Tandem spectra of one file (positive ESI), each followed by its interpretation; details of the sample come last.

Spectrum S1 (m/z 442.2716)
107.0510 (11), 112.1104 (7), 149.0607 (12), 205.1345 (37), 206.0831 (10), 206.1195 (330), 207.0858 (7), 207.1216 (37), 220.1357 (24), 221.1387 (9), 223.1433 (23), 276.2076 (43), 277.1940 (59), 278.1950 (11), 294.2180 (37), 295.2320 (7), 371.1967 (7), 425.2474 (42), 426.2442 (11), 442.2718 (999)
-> Tentative composition C25H36N3O4+. This scan alone may not settle the call. Retention 156 s.

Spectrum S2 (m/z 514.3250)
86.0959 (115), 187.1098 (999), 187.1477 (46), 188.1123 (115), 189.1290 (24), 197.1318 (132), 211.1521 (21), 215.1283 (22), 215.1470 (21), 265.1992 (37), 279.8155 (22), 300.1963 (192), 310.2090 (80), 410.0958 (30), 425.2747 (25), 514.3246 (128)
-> Ion C24H44N5O7+, likely [M+H]+ of C24H43N5O7; structure open. Confidence 0.76. Retention 163 s.
Peak assignments: 86.0959: C5H12N+ | 187.1477: C14H19+ | 197.1318: C15H17+ | 310.2090: C11H28N5O5+ | 514.3246: C24H44N5O7+ precursor

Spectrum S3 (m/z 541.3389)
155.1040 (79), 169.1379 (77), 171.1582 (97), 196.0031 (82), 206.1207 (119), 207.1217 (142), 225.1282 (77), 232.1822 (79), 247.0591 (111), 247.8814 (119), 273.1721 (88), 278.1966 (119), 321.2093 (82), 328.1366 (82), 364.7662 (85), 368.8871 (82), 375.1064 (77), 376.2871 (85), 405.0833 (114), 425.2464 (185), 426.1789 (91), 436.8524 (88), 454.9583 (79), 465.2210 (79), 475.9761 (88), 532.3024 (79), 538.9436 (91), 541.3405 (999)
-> Tentative composition C30H45N4O5+. This scan alone may not settle the call. Retention 162 s.

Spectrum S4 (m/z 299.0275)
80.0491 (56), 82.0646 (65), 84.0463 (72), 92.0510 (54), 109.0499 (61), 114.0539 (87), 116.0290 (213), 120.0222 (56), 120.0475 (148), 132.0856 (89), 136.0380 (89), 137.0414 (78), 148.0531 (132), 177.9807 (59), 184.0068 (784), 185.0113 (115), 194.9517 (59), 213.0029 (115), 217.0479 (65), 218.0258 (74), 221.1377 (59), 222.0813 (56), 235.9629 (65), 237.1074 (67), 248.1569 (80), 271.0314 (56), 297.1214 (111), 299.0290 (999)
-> Ion C10H11N4O3S2+, likely [M+H]+ of C10H10N4O3S2; structure open. Likely class: Benzene and substituted derivatives. Confidence 0.82. Retention 150 s.
Chance of each structure for C10H10N4O3S2 [M+H]+: Cc1nnc(NS(=O)(=O)c2ccc(NC=O)cc2)s1 (in silico) (0.13) | 4-[(5-methyl-1,3,4-thiadiazol-2-yl)sulfamoyl]benzamide, Cc1nnc(NS(=O)(=O)c2ccc(C(N)=O)cc2)s1 (0.06) | other (0.81)
Peak assignments: 80.0491: C5H6N+ | 82.0646: C5H8N+ | 109.0499: C4H5N4+ | 137.0414: C8H9S+ | 184.0068: C7H6NO3S+ | 271.0314: C9H11N4O2S2+ (loss of CO) | 299.0290: C10H11N4O3S2+ precursor

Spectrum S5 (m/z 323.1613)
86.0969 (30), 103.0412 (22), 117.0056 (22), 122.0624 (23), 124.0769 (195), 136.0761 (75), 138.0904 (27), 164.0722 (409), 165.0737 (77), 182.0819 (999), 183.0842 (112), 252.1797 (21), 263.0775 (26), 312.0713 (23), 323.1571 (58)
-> Tentative composition C16H23N2O5+. Confidence 0.51. Retention 158 s.
Peak assignments: 124.0769: C7H10NO+ | 136.0761: C8H10NO+ | 182.0819: C9H12NO3+ | 323.1571: C16H23N2O5+ precursor

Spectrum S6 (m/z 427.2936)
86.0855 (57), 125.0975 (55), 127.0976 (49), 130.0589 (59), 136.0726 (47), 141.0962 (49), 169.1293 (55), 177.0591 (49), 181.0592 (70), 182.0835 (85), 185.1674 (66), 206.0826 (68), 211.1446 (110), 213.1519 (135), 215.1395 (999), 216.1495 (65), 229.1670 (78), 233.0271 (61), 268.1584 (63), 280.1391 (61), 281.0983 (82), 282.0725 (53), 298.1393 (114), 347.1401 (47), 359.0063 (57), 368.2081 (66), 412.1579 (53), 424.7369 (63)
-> Tentative composition C21H39N4O5+. This scan alone may not settle the call. Confidence 0.77. Retention 157 s.
Chance of each structure for C21H38N4O5 [M+H]+: CC(C)CC(NC(=O)C(N)C(C)C)C(=O)N1CCCC1C(=O)NC(C(=O)O)C(C)C (0.14) | other (0.86)
Peak assignments: 127.0976: C5H11N4+ | 136.0726: C3H10N3O3+ | 206.0826: C11H12NO3+ | 211.1446: C11H19N2O2+ | 215.1395: C10H19N2O3+ | 216.1495: C13H18N3+ | 229.1670: C10H21N4O2+ | 298.1393: C13H20N3O5+

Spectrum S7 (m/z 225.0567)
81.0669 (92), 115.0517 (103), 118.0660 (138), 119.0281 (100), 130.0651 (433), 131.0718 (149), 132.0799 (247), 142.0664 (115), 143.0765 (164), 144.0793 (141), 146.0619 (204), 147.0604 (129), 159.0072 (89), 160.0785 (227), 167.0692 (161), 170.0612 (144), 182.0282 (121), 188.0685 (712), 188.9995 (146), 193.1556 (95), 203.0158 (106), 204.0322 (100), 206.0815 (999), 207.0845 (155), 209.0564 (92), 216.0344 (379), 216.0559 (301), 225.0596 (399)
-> No confident match or formula. Retention 155 s.

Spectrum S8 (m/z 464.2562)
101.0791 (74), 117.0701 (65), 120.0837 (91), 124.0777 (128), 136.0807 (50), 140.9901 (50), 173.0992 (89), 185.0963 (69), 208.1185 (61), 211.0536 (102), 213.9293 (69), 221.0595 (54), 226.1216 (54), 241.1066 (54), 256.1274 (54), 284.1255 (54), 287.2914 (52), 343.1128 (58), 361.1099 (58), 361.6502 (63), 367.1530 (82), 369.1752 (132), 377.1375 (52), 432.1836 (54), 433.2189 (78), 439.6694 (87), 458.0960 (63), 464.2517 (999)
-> The ion is C25H35N3NaO4+. This ion alone may not settle the call. Retention 157 s.

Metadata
Organism: Homo sapiens
Instrument: impact
Clinical group: healthy
Time: day 6
Method: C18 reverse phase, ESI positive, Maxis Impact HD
Material: feces
Extract: ethanol-water (9:1)
Project: Malawi Legume Study
